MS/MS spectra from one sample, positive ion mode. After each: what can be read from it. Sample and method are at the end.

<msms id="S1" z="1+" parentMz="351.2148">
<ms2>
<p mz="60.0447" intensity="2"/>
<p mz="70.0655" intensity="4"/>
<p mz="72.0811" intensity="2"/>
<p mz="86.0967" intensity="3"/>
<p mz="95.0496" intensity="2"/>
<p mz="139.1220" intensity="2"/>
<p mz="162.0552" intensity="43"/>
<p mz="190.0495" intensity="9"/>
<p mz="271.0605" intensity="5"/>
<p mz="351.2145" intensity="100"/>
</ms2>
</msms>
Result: Fragments with one fitting formula: 95.0496 C6H7O+, 86.0967 C5H12N+, 70.0655 C4H8N+. tR 4.2 min.

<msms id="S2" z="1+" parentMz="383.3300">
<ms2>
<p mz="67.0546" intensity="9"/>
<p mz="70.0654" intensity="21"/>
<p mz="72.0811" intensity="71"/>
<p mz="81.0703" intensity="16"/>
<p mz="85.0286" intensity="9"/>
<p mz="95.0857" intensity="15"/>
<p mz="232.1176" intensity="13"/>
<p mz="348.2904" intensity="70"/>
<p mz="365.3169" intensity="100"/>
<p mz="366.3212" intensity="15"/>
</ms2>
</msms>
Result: Fragments with one fitting formula: 81.0703 C6H9+, 72.0811 C4H10N+, 70.0654 C4H8N+. tR 4.6 min.

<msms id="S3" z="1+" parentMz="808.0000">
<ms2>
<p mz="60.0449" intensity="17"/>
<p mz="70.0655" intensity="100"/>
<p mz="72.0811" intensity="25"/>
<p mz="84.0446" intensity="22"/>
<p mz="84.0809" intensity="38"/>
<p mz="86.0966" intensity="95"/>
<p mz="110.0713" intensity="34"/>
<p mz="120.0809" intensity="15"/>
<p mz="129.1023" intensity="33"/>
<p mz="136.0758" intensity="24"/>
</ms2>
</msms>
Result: Fragments with one fitting formula: 86.0966 C5H12N+, 84.0809 C5H10N+, 70.0655 C4H8N+. tR 4.5 min.

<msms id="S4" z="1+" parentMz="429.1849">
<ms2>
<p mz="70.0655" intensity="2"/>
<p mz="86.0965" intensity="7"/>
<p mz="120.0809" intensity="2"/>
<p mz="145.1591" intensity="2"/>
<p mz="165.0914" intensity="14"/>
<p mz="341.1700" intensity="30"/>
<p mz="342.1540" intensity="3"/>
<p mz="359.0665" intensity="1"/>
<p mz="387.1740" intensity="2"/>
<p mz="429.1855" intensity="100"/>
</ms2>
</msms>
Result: Likely formula C18H34N2O4S2 ([M+Na]+, ion C18H34N2NaO4S2+). Likely class: Carboxylic acids and derivatives. Another ion of the same compound would help confirm this. Confidence 0.83. tR 4.1 min.

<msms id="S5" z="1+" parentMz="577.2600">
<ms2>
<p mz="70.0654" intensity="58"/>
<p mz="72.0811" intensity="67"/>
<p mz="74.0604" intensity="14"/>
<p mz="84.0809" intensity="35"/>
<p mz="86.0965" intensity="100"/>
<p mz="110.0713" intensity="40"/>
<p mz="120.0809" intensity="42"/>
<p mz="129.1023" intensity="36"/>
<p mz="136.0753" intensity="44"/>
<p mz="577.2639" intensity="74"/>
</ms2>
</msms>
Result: Fragments with one fitting formula: 86.0965 C5H12N+, 72.0811 C4H10N+, 70.0654 C4H8N+. tR 4.3 min.

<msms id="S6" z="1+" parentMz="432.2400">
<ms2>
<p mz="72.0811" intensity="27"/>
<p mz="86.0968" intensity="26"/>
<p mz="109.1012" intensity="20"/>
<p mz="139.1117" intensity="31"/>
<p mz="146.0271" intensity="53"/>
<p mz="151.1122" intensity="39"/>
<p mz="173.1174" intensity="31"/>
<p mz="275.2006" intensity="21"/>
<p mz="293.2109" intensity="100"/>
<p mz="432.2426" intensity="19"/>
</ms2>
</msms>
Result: Best ion formula, uncertain: C21H38NO6S+. This scan alone may not settle the call. Confidence 0.66. tR 4.3 min.

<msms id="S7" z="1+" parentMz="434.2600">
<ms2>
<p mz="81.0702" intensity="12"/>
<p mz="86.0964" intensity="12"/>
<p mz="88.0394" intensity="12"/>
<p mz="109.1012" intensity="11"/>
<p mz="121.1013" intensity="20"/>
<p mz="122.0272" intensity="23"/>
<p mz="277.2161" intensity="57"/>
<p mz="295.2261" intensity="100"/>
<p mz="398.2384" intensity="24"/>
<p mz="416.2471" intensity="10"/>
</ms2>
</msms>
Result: Mass differences fit 2 H2O to 398.2384. Fragments with one fitting formula: 121.1013 C9H13+, 86.0964 C5H12N+, 81.0702 C6H9+. tR 4.3 min.

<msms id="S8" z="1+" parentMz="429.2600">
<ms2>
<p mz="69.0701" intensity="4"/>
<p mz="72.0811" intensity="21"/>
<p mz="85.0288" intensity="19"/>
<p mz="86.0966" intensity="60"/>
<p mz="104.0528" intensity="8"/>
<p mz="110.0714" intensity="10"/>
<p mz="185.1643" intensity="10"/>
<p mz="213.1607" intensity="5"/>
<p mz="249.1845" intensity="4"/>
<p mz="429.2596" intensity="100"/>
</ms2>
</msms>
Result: Tentative formulas, best first: C21H37N2O7+ (79% of fragment height). Fragments with one fitting formula: 86.0966 C5H12N+, 85.0288 C4H5O2+, 72.0811 C4H10N+. tR 4.6 min.

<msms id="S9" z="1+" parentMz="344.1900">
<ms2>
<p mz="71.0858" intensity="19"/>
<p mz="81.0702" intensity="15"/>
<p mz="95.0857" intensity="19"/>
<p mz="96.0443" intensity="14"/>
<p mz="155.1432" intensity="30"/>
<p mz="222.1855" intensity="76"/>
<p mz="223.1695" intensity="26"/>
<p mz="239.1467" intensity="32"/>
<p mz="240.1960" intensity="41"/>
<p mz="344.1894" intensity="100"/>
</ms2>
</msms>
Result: Peaks explained: 240.1960 C14H26NO2+, 239.1467 C14H23OS+, 222.1855 C14H24NO+, 155.1432 C10H19O+. Likely formula C17H29NO4S ([M+H]+, ion C17H30NO4S+). Likely class: Carboxylic acids and derivatives. Confidence 0.77. tR 4.7 min.

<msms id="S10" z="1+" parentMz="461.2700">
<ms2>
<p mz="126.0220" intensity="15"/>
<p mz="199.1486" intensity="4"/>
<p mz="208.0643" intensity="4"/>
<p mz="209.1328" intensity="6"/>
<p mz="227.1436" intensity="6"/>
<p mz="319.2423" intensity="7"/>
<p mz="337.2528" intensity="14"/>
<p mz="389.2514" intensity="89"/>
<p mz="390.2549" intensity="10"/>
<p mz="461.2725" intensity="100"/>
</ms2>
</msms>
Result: Best ion formula, uncertain: C21H42NaO9+. This scan alone may not settle the call. Confidence 0.66. tR 4.3 min.
Chance of each structure for C21H42O9 [M+Na]+: CC(O)COC(C)COC(C)COC(C)COC(C)COC(C)COCCC(=O)O (0.15); CC(O)COC(C)COC(C)COC(C)COC(C)COC(C)COC(C)C(=O)O (in silico) (0.07); not listed (0.78)

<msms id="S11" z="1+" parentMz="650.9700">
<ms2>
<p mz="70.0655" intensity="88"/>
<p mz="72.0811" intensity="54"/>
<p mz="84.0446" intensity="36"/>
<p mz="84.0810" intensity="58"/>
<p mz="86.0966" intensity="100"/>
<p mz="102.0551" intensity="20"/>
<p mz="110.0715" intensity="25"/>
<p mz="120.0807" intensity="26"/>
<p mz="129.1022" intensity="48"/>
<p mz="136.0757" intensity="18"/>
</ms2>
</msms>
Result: Fragments with one fitting formula: 86.0966 C5H12N+, 84.0810 C5H10N+, 70.0655 C4H8N+. tR 4.3 min.

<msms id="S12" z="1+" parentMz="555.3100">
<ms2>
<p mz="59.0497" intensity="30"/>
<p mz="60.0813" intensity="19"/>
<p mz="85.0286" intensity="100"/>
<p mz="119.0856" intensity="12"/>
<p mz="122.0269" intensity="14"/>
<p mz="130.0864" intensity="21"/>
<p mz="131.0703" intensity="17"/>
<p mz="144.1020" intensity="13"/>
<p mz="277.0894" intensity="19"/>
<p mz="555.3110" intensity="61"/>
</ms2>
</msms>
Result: Tentative formulas, best first: C28H47N2O7S+ (100% of fragment height). Fragments with one fitting formula: 130.0864 C6H12NO2+, 85.0286 C4H5O2+, 59.0497 C3H7O+. tR 4.9 min.

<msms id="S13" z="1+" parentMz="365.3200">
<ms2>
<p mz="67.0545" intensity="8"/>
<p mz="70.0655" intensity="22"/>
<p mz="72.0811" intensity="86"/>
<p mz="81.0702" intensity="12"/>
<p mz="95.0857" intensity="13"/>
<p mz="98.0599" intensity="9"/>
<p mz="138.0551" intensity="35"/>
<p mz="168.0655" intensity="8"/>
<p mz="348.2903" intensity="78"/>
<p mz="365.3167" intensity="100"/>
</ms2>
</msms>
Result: Fragments with one fitting formula: 138.0551 C7H8NO2+, 72.0811 C4H10N+, 70.0655 C4H8N+. tR 4.6 min.

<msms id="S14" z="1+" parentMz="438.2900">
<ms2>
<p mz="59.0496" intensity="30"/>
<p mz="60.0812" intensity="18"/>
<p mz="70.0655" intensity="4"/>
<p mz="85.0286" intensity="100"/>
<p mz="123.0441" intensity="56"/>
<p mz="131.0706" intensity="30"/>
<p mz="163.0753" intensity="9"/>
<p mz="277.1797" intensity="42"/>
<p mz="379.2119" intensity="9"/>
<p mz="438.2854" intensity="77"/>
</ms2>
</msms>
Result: Fragments with one fitting formula: 131.0706 C6H11O3+, 123.0441 C7H7O2+, 85.0286 C4H5O2+. tR 4.2 min.

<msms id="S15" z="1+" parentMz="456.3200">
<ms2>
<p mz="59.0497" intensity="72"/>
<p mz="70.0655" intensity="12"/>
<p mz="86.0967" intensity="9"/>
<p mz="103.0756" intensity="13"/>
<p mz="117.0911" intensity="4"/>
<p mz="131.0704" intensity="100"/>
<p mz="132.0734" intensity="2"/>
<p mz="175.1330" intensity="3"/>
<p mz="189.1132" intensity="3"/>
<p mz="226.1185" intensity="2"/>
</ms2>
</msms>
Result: Fragments with one fitting formula: 131.0704 C6H11O3+, 103.0756 C5H11O2+, 59.0497 C3H7O+. tR 4.2 min.

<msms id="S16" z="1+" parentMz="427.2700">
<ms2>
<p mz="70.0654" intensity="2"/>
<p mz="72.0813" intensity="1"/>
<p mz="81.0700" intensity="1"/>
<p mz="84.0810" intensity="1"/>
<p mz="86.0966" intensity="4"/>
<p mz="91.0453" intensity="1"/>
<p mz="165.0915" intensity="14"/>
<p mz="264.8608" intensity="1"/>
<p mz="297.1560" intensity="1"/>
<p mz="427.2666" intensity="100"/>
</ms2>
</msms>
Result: Tentative formulas, best first: C24H35N4O3+ (79% of fragment height). Fragments with one fitting formula: 165.0915 C10H13O2+, 86.0966 C5H12N+, 70.0654 C4H8N+. tR 4.2 min.

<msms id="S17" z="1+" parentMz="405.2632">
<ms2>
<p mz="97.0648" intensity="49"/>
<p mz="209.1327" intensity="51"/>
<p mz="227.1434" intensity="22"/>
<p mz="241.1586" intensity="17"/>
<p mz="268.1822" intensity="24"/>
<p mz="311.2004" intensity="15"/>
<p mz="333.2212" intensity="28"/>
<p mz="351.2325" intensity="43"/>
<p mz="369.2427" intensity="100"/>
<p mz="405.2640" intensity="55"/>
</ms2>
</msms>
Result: Main product ions: 369.2427 C24H33O3+, 209.1327 C16H17+. Tentatively 7alpha,12alpha-dihydroxy-3-oxochol-4-en-24-oate, CC(CCC(=O)O)C1CCC2C3C(O)CC4=CC(=O)CCC4(C)C3CC(O)C12C or a related isomer (C24H36O5, [M+H]+). Likely class: Steroids and steroid derivatives. Confidence 0.51. tR 4.4 min.
Chance of each structure for C24H36O5 [M+H]+: 7alpha,12alpha-dihydroxy-3-oxochol-4-en-24-oate, CC(CCC(=O)O)C1CCC2C3C(O)CC4=CC(=O)CCC4(C)C3CC(O)C12C (0.36); 3alpha,12alpha-Dihydroxy-6-oxo-5beta-chol-7-en-24-oic Acid, CC(CCC(=O)O)C1CCC2C3=CC(=O)C4CC(O)CCC4(C)C3CC(O)C21C (0.12); not listed (0.52)

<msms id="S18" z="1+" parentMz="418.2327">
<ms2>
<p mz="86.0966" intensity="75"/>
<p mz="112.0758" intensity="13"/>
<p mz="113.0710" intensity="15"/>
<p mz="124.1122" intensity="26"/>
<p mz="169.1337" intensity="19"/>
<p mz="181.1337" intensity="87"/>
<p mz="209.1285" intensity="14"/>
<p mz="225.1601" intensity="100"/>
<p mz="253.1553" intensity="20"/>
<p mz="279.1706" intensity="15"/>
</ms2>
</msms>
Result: Tentative formulas, best first: C22H32N3O5+ (98% of fragment height). Fragments with one fitting formula: 169.1337 C9H17N2O+, 124.1122 C8H14N+, 86.0966 C5H12N+. tR 4.3 min.

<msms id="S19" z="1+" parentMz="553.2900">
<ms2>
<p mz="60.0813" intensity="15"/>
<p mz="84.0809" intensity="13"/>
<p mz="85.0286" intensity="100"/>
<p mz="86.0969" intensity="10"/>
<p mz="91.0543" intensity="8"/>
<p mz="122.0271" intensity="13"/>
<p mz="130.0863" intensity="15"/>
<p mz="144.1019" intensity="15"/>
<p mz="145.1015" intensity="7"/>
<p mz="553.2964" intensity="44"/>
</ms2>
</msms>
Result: Tentative formulas, best first: C31H41N2O7+ (94% of fragment height). Fragments with one fitting formula: 144.1019 C7H14NO2+, 130.0863 C6H12NO2+, 85.0286 C4H5O2+. tR 4.6 min.

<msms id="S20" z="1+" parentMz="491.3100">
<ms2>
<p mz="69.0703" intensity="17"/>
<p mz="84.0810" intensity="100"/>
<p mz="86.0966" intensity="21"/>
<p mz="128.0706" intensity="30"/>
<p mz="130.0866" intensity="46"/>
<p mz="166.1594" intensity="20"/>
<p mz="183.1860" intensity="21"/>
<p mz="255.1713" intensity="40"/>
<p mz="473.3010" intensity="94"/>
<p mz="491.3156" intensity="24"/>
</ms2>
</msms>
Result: Peaks explained: 473.3010 C27H41N2O5+, 255.1713 C13H23N2O3+, 130.0866 C6H12NO2+, 84.0810 C5H10N+. Best ion formula, uncertain: C27H43N2O6+. Confidence 0.77. tR 4.6 min.

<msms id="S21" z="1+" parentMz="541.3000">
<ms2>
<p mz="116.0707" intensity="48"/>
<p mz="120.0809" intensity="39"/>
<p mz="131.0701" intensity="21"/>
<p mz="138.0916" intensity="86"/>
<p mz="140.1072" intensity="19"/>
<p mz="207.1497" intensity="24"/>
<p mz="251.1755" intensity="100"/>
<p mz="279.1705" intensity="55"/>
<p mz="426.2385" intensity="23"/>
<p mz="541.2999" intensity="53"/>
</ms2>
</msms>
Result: Fragments: 279.1705 C15H23N2O3+, 251.1755 C14H23N2O2+, 138.0916 C8H12NO+. Likely formula C29H40N4O6 ([M+H]+, ion C29H41N4O6+). Confidence 0.74. tR 4.6 min.

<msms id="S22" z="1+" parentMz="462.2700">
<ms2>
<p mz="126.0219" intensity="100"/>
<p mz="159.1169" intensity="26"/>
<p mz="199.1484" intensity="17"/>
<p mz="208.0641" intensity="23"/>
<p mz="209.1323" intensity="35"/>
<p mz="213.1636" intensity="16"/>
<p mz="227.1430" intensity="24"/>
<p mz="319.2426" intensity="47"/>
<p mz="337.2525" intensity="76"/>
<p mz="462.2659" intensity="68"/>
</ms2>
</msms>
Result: Main product ions: 337.2525 C24H33O+, 319.2426 C24H31+, 227.1430 C16H19O+, 209.1323 C16H17+, 159.1169 C12H15+, 126.0219 C2H8NO3S+. Best ion formula, uncertain: C26H40NO4S+. Confidence 0.64. tR 4.8 min.

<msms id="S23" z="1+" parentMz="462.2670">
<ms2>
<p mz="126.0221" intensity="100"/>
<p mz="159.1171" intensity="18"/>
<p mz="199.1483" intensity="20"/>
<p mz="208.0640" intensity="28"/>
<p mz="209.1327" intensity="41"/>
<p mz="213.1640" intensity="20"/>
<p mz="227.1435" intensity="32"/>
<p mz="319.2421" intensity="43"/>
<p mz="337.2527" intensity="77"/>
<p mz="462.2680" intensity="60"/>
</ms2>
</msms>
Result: Fragments: 337.2527 C24H33O+, 319.2421 C24H31+, 209.1327 C16H17+, 126.0221 C2H8NO3S+. Best ion formula, uncertain: C26H40NO4S+. Confidence 0.64. tR 4.2 min.

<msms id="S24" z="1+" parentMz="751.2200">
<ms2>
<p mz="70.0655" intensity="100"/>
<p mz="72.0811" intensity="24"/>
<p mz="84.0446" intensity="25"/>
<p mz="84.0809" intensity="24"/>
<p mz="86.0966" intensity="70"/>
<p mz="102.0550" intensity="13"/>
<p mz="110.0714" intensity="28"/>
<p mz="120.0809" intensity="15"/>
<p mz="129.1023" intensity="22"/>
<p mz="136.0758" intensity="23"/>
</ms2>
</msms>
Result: Tentative formulas, best first: C21H43N4O25+ (98% of fragment height). Fragments with one fitting formula: 110.0714 C5H8N3+, 86.0966 C5H12N+, 70.0655 C4H8N+. tR 4.4 min.

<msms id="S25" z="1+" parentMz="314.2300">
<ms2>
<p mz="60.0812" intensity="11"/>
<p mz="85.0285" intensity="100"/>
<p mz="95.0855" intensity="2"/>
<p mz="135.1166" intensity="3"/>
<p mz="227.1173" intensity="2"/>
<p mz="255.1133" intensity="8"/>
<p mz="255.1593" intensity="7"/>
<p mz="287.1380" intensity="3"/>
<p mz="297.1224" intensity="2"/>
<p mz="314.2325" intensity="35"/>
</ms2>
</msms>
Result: Tentative formulas, best first: C15H33NNaO4+ (60% of fragment height). Fragments with one fitting formula: 85.0285 C4H5O2+, 60.0812 C3H10N+. tR 4.3 min.

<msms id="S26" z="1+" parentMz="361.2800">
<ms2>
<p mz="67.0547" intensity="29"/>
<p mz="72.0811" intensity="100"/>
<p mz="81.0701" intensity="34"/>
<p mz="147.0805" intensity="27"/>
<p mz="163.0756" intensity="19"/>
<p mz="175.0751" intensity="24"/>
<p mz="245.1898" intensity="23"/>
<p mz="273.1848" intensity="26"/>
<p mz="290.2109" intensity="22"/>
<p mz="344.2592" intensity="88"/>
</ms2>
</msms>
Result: Fragments with one fitting formula: 81.0701 C6H9+, 72.0811 C4H10N+, 67.0547 C5H7+. tR 4.5 min.

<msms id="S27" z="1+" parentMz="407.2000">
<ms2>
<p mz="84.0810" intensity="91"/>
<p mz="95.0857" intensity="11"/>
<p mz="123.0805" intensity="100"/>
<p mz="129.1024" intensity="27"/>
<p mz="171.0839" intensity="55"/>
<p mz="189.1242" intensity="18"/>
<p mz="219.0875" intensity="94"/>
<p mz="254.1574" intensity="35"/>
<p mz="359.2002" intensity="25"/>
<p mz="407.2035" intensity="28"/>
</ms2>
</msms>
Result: Fragments with one fitting formula: 123.0805 C8H11O+, 95.0857 C7H11+, 84.0810 C5H10N+. tR 4.1 min.

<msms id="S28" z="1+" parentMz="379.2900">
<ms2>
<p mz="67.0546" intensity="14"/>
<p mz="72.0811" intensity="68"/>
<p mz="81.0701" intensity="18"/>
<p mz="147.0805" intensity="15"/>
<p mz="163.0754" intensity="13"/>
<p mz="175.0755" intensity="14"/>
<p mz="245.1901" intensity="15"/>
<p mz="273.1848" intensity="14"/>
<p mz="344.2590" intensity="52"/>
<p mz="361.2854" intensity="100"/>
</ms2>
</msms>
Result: Fragments with one fitting formula: 81.0701 C6H9+, 72.0811 C4H10N+, 67.0546 C5H7+. tR 4.5 min.

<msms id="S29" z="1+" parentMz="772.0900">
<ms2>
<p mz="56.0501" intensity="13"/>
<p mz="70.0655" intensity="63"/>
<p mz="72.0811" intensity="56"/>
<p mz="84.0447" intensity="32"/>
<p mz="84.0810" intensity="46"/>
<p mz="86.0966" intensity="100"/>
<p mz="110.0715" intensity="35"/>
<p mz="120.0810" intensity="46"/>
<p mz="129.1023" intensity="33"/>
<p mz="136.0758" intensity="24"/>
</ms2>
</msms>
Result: Fragments with one fitting formula: 86.0966 C5H12N+, 72.0811 C4H10N+, 70.0655 C4H8N+. tR 4.8 min.

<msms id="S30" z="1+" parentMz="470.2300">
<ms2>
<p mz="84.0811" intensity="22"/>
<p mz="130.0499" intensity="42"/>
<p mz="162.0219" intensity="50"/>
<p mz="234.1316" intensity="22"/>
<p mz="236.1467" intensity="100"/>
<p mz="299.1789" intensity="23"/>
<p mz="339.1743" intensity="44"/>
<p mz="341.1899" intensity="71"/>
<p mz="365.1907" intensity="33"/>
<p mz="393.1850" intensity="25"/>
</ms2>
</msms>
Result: Fragments: 365.1907 C19H29N2O3S+, 341.1899 C17H29N2O3S+, 339.1743 C17H27N2O3S+, 236.1467 C14H22NS+, 162.0219 C5H8NO3S+, 130.0499 C5H8NO3+. Best ion formula, uncertain: C22H36N3O6S+. Confidence 0.69. tR 4.3 min.

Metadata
Species: Mus musculus
Acquired on: Q Exactive
Run details: extract: methanol-water (1:1); material: caecum; method: reverse phase C18, positive ESI, Q Exactive
Study: ABX 3D Mouse Plates 1-16
Repository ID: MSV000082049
